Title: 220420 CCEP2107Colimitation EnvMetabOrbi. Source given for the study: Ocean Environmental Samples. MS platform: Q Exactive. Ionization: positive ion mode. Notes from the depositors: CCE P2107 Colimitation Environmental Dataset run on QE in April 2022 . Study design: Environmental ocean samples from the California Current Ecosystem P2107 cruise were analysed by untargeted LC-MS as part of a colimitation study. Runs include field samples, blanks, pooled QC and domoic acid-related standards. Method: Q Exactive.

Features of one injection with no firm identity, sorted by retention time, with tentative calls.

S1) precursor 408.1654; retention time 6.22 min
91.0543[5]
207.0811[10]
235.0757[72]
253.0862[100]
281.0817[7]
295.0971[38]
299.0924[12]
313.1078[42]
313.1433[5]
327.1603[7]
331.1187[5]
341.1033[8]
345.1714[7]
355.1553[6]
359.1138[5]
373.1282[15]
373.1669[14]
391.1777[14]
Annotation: Likely formula C20H22O8 ([M+NH4]+, ion C20H26NO8+).

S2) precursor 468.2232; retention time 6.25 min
99.0441[37] = C5H7O2+
201.1122[37] = C10H17O4+
273.1703[30] = C14H25O5+
309.1486[31] = C20H21O3+
313.1438[34]
327.1596[39] = C20H23O4+
341.1754[33] = C21H25O4+
355.1547[40] = C21H23O5+
369.1704[45] = C22H25O5+ (CH9NO4 lost)
373.1652[43] = C21H25O6+ (C2H9NO3 lost)
387.1817[66] = C22H27O6+ (CH7NO3 lost)
401.1631[38]
405.1435[33]
405.1989[40] = C18H31NO9+•
415.1736[76]
419.1760[34]
433.1889[100]
451.2051[52]
Annotation: The ion is C23H34NO9+.

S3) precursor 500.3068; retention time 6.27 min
83.0494[2]
85.0650[8] = C5H9O+
87.0443[22] = C4H7O2+
89.0599[14] = C4H9O2+
103.0391[4] = C4H7O3+
109.0650[3]
113.0597[3]
117.0548[100] = C5H9O3+
117.0910[3]
129.0912[11] = C7H13O2+
133.0861[8] = C6H13O3+
137.0601[2]
161.0812[9] = C7H13O4+
173.1179[4] = C9H17O3+
387.1873[2]
447.2125[3]
465.1644[3]
500.3083[6] = precursor
Annotation: Tentatively C=CCOCCOCCOCCOCCOCCOCCOCCOCCOCC(=O)OC or a related isomer (C22H42O11, [M+NH4]+).
Possible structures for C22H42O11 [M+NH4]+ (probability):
C=CCOCCOCCOCCOCCOCCOCCOCCOCCOCC(=O)OC: 0.27
something else: 0.73

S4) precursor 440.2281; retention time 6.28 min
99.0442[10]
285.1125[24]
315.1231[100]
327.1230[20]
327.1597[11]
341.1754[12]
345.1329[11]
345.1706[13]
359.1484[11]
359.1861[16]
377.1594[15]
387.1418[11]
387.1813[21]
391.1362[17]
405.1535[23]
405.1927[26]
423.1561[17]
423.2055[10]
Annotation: Likely formula C22H30O8 ([M+NH4]+, ion C22H34NO8+). Some main peaks are unassigned, so the spectrum may be mixed.

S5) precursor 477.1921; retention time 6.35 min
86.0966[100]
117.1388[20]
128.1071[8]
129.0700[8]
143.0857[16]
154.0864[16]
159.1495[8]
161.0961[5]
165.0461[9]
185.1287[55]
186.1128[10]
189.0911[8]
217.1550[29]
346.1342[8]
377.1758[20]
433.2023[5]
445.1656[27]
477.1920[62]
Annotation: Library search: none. Ranked ion formulas (unconfirmed): C29H25N4O3+ 0.32. Precursor loses CH4O to 445.1656. By mass alone: 159.1495 C8H19N2O+, 154.0864 C8H12NO2+, 143.0857 C11H11+, 129.0700 C10H9+, 128.1071 C7H14NO+, 117.1388 C6H17N2+, 86.0966 C5H12N+. Often a marker: 86.0966 (leucine or isoleucine immonium); isomers are possible.

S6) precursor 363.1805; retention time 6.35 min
109.0286[31] = C6H5O2+
123.0805[19] = C8H11O+
145.1013[21] = C11H13+
148.0758[39]
157.1014[50] = C12H13+
163.1120[27] = C11H15O+
165.0552[20] = C9H9O3+
181.1225[36] = C11H17O2+
205.0498[27] = C11H9O4+
206.0532[63]
248.1001[100]
257.1539[18] = C17H21O2+
281.1541[35] = C19H21O2+ (CH6O4 lost)
299.1648[28] = C19H23O3+ (CH2O2 + H2O lost)
327.1594[30] = C20H23O4+ (2 H2O lost)
345.1698[69] = C20H25O5+ (H2O lost)
346.1686[18]
363.1814[48] = precursor
Annotation: Likely formula C20H26O6 ([M+H]+, ion C20H27O6+).

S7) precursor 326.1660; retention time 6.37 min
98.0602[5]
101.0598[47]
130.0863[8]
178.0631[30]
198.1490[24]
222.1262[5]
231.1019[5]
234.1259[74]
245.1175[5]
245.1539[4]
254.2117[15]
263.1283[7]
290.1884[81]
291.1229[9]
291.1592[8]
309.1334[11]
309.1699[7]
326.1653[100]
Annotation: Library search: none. No formula scored well. Precursor loses HCl to 290.1884. By mass alone: 101.0598 C5H9O2+, 98.0602 C5H8NO+.

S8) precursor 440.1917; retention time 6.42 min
299.1281[36] = C18H19O4+
327.1596[43] = C20H23O4+
341.1751[44]
345.1332[50] = C19H21O6+ (C2H9NO3 lost)
345.1710[41] = C20H25O5+ (CH5NO4 lost)
359.1483[43] = C20H23O6+ (CH7NO3 lost)
359.1862[66]
369.1701[35]
373.1275[37] = C20H21O7+ (CH9NO2 lost)
373.1660[36]
377.1590[49] = C20H25O7+ (CH5NO2 lost)
387.1418[37]
387.1809[79]
391.1341[39]
405.1526[81]
405.1925[100]
423.1545[55]
423.2043[43]
Annotation: Likely formula C21H26O9 ([M+NH4]+, ion C21H30NO9+).
